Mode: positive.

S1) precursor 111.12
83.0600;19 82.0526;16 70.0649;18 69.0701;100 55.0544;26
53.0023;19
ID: Unknown. RT = 877 s

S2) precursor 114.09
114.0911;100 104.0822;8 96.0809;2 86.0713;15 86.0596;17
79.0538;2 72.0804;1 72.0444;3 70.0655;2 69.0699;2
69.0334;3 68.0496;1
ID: Fragments with one fitting formula: 96.0809 C6H10N+, 86.0713 C3H8N3+, 86.0596 C4H8NO+, 72.0804 C4H10N+, 72.0444 C3H6NO+, 70.0655 C4H8N+, 69.0699 C5H9+, 69.0334 C4H5O+, 68.0496 C4H6N+. RT = 878 s

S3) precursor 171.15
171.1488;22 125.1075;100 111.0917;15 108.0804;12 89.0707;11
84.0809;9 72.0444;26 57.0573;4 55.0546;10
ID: Fragments with one fitting formula: 125.1075 C7H13N2+, 111.0917 C6H11N2+, 89.0707 C3H9N2O+, 84.0809 C5H10N+, 72.0444 C3H6NO+, 55.0546 C4H7+. RT = 878 s

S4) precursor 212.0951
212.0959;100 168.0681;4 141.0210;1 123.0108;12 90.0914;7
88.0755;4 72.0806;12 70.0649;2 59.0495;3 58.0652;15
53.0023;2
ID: Fragments with one fitting formula: 90.0914 C4H12NO+, 88.0755 C4H10NO+, 72.0806 C4H10N+, 70.0649 C4H8N+, 59.0495 C3H7O+, 58.0652 C3H8N+. RT = 880 s

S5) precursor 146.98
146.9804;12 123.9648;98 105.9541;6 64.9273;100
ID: Reads as inorganic or metal-containing ion. RT = 882 s

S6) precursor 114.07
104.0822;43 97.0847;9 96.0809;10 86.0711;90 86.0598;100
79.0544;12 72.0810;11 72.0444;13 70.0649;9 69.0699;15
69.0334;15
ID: No annotation. RT = 883 s

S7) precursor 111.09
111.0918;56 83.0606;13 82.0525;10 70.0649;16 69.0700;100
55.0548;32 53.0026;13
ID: Fragments with one fitting formula: 83.0606 C4H7N2+, 70.0649 C4H8N+, 69.0700 C5H9+. RT = 883 s

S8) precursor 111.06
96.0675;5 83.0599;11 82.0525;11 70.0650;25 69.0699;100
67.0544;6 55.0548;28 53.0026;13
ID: Unassigned. RT = 883 s

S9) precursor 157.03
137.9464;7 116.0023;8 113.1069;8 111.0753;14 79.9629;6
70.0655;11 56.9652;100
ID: Unknown. RT = 884 s

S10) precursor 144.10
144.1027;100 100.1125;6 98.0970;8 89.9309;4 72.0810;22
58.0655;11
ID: Fragments with one fitting formula: 72.0810 C4H10N+. RT = 886 s

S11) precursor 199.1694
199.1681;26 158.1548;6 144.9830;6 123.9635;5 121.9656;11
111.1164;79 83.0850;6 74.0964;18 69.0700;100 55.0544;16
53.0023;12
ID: Fragments with one fitting formula: 111.1164 C8H15+, 83.0850 C6H11+, 69.0700 C5H9+, 55.0544 C4H7+. RT = 886 s

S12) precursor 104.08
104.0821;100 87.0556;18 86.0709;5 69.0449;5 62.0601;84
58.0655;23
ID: Fragments with one fitting formula: 86.0709 C3H8N3+, 62.0601 C2H8NO+. RT = 886 s

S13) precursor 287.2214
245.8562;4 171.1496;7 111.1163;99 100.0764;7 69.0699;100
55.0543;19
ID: Fragments with one fitting formula: 111.1163 C8H15+, 69.0699 C5H9+, 55.0543 C4H7+. RT = 888 s

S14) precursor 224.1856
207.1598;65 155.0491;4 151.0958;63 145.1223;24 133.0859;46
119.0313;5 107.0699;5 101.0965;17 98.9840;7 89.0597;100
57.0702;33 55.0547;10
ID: Fragments with one fitting formula: 107.0699 C4H11O3+. RT = 888 s

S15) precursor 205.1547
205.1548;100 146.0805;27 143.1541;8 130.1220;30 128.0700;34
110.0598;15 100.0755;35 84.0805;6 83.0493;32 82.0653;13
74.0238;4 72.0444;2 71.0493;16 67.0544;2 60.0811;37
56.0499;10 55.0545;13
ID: Fragments with one fitting formula: 143.1541 C8H19N2+, 100.0755 C5H10NO+, 84.0805 C5H10N+, 83.0493 C5H7O+, 74.0238 C2H4NO2+, 71.0493 C4H7O+, 60.0811 C3H10N+, 56.0499 C3H6N+, 55.0545 C4H7+. RT = 893 s

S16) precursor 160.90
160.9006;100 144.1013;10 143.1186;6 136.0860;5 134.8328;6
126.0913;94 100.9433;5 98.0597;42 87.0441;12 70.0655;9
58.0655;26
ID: No confident match or formula. RT = 893 s

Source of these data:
Organism or sample type: Homo sapiens
Instrument: Q Exactive
Smoking: ExSmoker
Method: pHILIC, Q Exactive, positive mode MS/MS
Material: urine
Extract: chloroform/methanol/water (1:3:1)
Clinical group: resistant hypertension patients
Dataset: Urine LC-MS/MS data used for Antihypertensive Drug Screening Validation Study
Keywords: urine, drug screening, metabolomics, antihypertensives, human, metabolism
